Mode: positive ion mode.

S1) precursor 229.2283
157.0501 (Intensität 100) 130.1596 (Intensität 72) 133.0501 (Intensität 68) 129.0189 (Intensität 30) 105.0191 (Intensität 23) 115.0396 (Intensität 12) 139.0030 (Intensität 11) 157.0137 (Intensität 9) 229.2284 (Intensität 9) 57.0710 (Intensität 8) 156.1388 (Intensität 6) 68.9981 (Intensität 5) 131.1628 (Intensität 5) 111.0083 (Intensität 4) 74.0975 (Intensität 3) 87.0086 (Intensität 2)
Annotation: C13H29N2O+; most likely C13H28N2O as [M+H]+. No structure assigned. Some main peaks are unassigned, so the spectrum may be mixed. RT = 612 s

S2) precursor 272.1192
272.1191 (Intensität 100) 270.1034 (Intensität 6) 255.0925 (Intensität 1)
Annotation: C18H14N3+; most likely C18H13N3 as [M+H]+. No structure assigned. RT = 613 s

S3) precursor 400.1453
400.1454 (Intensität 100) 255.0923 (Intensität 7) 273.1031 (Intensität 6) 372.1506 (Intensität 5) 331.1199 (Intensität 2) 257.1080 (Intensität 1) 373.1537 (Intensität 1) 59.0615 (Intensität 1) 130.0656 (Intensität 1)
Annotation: Precursor loses CO to 372.1506. By mass alone: 130.0656 C9H8N+. RT = 598 s

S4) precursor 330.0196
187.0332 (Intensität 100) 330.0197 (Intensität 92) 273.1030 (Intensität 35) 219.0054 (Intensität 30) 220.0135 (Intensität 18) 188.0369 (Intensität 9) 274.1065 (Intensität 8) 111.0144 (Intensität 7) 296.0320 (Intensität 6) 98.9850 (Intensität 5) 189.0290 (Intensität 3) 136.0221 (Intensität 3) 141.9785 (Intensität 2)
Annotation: Tentative composition C15H12N3S3+. RT = 599 s.
Assigned peaks: 330.0197 = C15H12N3S3+ (precursor) | 296.0320 = C15H10N3S2+ loss of H2S | 220.0135 = C10H8N2S2+• | 219.0054 = C10H7N2S2+ loss of C5H5NS | 187.0332 = C10H7N2S+ loss of C5H5NS2

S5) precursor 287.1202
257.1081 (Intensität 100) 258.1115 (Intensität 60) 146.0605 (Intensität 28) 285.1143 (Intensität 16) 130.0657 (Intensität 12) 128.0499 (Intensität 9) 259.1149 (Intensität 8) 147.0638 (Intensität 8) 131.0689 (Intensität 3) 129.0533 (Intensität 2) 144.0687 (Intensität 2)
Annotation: By mass alone: 130.0657 C9H8N+, 128.0499 C9H6N+. RT = 585 s

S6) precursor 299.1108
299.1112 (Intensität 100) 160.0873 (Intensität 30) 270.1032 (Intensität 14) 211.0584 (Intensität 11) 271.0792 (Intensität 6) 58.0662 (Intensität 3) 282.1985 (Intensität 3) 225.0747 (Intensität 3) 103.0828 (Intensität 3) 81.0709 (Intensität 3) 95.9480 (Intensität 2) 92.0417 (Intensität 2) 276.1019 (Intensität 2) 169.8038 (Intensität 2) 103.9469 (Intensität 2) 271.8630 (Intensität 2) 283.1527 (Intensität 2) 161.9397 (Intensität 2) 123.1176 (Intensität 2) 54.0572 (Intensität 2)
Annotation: Likely Triethyl citrate, CCOC(=O)CC(O)(CC(=O)OCC)C(=O)OCC (C12H20O7, [M+Na]+). RT = 604 s.
Ranked candidates for C12H20O7 [M+Na]+: Triethyl citrate, CCOC(=O)CC(O)(CC(=O)OCC)C(=O)OCC 79% | none of these 21%
Assigned peaks: 299.1112 = C12H20NaO7+ (precursor) | 271.0792 = C10H16NaO7+ loss of C2H4 | 225.0747 = C9H14NaO5+ loss of C3H6O2 | 211.0584 = C8H12NaO5+ loss of C4H8O2 | 123.1176 = C9H15+ loss of C3H5NaO7 | 81.0709 = C6H9+

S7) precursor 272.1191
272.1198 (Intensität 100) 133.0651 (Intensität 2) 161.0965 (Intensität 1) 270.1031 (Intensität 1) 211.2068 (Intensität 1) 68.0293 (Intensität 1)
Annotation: The ion is C18H14N3+. This scan alone may not settle the call. RT = 588 s

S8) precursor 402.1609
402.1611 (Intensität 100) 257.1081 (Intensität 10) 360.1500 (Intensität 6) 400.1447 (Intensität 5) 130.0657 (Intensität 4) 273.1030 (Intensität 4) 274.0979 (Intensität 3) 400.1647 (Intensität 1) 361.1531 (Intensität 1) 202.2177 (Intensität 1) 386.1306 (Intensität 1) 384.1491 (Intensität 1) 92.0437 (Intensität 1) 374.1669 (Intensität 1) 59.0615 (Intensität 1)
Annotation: Precursor loses C2H2O to 360.1500. By mass alone: 130.0657 C9H8N+. Commonly read as 130.0657 (indole methylene), though other structures fit. Ranked ion formulas (unconfirmed): C18H30NO5P2+, score 0.33. RT = 587 s

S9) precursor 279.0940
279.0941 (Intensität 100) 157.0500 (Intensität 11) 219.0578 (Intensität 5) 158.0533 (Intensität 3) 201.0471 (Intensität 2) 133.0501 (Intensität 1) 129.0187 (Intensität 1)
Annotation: Tentative composition C18H16OP+. RT = 616 s

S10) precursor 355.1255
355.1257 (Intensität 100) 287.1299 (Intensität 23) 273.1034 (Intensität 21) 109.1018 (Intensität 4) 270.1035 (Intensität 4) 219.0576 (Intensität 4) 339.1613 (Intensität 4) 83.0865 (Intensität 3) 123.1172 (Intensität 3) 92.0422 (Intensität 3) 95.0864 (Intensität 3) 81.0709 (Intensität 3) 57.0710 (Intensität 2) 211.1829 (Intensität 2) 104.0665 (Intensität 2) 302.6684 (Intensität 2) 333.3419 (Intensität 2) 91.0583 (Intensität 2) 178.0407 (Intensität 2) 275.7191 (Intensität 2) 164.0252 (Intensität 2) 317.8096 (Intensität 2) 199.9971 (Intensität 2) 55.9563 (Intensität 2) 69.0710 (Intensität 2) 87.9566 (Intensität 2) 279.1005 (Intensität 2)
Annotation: By mass alone: 123.1172 C9H15+, 109.1018 C8H13+. RT = 611 s

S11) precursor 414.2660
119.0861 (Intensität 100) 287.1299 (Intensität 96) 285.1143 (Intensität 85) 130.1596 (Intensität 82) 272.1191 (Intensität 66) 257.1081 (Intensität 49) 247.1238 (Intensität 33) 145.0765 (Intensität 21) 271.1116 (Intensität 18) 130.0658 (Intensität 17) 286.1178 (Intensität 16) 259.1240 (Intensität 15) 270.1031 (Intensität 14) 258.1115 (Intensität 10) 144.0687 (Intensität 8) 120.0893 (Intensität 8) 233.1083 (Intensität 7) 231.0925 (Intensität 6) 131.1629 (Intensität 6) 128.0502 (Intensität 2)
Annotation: By mass alone: 145.0765 C9H9N2+, 130.1596 C8H20N+, 130.0658 C9H8N+, 119.0861 C9H11+. Commonly read as 130.0658 (indole methylene), though other structures fit. RT = 583 s

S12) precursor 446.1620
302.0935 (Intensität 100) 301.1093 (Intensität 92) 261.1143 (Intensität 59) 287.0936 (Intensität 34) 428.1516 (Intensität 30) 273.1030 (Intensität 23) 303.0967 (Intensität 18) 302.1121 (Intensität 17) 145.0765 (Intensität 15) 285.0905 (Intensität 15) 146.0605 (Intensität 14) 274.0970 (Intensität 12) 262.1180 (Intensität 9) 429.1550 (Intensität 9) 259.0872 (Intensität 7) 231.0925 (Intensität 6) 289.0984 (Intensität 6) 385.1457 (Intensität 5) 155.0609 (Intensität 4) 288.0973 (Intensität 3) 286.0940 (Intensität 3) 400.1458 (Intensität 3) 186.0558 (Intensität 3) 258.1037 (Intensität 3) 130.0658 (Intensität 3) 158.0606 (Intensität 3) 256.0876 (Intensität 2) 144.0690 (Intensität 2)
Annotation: Precursor loses H2O to 428.1516. By mass alone: 145.0765 C9H9N2+. Ranked ion formulas (unconfirmed): C19H24N7O4S+, score 0.09. RT = 615 s

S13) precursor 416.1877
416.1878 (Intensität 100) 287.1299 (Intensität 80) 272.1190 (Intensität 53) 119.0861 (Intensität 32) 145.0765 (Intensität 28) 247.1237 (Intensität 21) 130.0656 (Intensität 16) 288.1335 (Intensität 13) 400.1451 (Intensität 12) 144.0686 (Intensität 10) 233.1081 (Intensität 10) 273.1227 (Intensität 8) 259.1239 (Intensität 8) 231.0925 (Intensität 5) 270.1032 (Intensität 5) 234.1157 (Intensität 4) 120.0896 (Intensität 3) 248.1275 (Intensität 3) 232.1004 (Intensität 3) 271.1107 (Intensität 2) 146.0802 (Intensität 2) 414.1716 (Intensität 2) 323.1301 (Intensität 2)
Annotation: By mass alone: 145.0765 C9H9N2+, 130.0656 C9H8N+, 119.0861 C9H11+. Commonly read as 130.0656 (indole methylene), though other structures fit. RT = 591 s

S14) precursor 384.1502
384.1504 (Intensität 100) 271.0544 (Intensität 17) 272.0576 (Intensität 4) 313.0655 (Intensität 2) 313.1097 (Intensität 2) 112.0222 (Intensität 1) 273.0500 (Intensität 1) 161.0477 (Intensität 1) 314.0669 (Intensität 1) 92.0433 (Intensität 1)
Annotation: No annotation. RT = 585 s

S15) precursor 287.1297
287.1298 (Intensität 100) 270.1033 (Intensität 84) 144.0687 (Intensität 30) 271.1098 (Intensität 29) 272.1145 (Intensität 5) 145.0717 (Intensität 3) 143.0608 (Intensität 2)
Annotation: Tentative composition C18H15N4+. RT = 609 s.
Ranked candidates for C18H14N4 [M+H]+: Nc1ccc(-c2ccc(N)c3cccnc23)c2ncccc12 (in silico) 11% | none of these 89%
Assigned peaks: 287.1298 = C18H15N4+ (precursor) | 270.1033 = C18H12N3+ loss of NH3 | 144.0687 = C9H8N2+•

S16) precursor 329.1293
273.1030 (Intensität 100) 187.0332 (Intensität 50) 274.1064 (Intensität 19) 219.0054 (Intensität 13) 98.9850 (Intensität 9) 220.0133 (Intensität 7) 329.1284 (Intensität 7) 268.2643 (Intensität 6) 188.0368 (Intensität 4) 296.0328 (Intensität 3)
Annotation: Ranked ion formulas (unconfirmed): C13H21N4O4S+, score 0.09. RT = 601 s

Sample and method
Organism or sample type: Homo sapiens
Mass spectrometer: Q Exactive
Material: cultured cells
Dataset: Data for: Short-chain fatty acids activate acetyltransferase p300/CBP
